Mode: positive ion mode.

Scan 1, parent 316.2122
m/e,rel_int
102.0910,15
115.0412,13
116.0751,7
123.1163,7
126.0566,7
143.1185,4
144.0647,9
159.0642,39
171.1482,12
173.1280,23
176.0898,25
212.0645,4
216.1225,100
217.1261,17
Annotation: Assigned ions: 216.1225 C10H18NO4+, 159.0642 C7H11O4+, 144.0647 C6H10NO3+, 123.1163 C9H15+, 102.0910 C5H12NO+. Ion C16H30NO5+, likely [M+H]+ of C16H29NO5; structure open. Estimated probability 0.75. Observed at 90 s.
Possible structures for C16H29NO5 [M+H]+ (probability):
- COC(=O)CCC(=O)OCCN1C(C)(C)CC(O)CC1(C)C (0.38)
- C=C(CC(=O)OC)OOCCN1C(C)(C)CC(O)CC1(C)C (0.05)
- other (0.57)

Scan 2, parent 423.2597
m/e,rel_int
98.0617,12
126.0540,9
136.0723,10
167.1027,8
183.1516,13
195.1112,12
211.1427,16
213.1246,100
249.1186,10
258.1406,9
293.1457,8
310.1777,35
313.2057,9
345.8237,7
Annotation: Main product ions: 249.1186 C8H17N4O5+, 213.1246 C10H17N2O3+, 167.1027 C5H15N2O4+, 136.0723 C3H10N3O3+, 126.0540 C6H8NO2+. Tentative composition C21H35N4O5+. Estimated probability 0.81. Observed at 112 s.
Possible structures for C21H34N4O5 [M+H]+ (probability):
- CCC(C)C(N)C(=O)N1CCCC1C(=O)N1CCCC1C(=O)N1CCCC1C(=O)O (in silico) (0.05)
- CC(C)CC(N)C(=O)N1CCCC1C(=O)N1CCCC1C(=O)N1CCCC1C(=O)O (in silico) (0.05)
- other (0.90)

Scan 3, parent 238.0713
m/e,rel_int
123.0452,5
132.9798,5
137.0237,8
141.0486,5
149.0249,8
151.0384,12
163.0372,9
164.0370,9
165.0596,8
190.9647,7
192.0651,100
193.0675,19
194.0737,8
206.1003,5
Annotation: Tentative composition C11H12NO5+. This scan alone may not settle the call. Estimated probability 0.88. Observed at 112 s.

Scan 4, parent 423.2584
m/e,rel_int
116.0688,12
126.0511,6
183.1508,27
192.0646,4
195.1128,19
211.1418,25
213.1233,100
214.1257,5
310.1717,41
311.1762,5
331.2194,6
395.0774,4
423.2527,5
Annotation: Ion C21H35N4O5+, likely [M+H]+ of C21H34N4O5; structure open. This scan alone may not settle the call. Estimated probability 0.93. Observed at 125 s.
Possible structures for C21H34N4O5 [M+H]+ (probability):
- CC(C)CC(N)C(=O)N1CCCC1C(=O)N1CCCC1C(=O)N1CCCC1C(=O)O (in silico) (0.09)
- CCC(C)C(N)C(=O)N1CCCC1C(=O)N1CCCC1C(=O)N1CCCC1C(=O)O (in silico) (0.08)
- other (0.83)

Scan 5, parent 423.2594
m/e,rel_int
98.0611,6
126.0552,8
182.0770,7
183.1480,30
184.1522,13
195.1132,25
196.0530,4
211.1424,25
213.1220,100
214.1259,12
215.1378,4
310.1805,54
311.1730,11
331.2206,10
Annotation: Composition C21H35N4O5+; not identified further. This scan alone may not settle the call. Observed at 126 s.

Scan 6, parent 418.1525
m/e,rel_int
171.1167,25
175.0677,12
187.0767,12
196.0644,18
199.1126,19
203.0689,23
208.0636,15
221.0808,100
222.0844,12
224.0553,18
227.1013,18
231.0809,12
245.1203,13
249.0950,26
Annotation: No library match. Formula: undetermined. Low-mass fragments fit 171.1167 C13H15+. Observed at 127 s.

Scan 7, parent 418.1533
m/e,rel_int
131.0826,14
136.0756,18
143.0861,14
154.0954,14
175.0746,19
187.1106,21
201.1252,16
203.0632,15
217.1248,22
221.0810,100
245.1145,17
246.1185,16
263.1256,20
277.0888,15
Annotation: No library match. Formula: undetermined. Low-mass fragments fit 143.0861 C11H11+. Observed at 130 s.

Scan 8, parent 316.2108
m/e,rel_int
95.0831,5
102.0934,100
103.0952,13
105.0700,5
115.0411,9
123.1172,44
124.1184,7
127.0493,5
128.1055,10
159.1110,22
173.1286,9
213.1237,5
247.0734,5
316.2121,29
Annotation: Composition C16H30NO5+; not identified further. This scan alone may not settle the call. Much of the strong signal is not assigned to this ion. Observed at 134 s.

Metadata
Organism or sample type: Trachymyrmex septentrionalis fungus garden with fungus
Instrument: maXis
Extract: dichloromethane-methanol 2:1
Method: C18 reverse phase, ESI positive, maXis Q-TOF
Strain: JKS1884
Material: fungus garden
Dataset: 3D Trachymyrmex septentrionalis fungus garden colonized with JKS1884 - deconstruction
